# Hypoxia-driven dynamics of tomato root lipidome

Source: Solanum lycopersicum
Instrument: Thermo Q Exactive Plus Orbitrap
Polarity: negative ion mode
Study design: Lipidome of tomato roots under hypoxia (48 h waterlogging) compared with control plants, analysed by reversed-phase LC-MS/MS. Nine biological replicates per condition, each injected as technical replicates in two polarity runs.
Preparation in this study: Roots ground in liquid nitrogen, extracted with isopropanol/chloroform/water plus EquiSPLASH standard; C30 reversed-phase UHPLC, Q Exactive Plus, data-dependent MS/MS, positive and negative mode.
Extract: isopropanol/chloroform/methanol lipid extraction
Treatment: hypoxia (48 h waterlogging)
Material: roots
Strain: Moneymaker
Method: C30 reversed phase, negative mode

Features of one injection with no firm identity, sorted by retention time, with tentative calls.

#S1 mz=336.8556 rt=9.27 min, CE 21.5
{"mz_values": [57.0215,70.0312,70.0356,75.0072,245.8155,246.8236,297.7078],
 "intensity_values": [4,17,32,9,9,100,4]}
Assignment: Reads as inorganic or metal-containing ion. A better scan would help confirm this. Confidence 0.78.

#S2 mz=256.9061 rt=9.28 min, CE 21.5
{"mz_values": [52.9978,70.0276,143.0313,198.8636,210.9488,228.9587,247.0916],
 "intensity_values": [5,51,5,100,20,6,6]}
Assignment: Reads as inorganic or metal-containing ion. A better scan would help confirm this. Confidence 0.78.

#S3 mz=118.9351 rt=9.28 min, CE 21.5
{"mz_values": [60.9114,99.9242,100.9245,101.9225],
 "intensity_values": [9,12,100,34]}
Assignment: Reads as inorganic or metal-containing ion. A better scan would help confirm this. Confidence 0.78. The spectrum may be mixed.
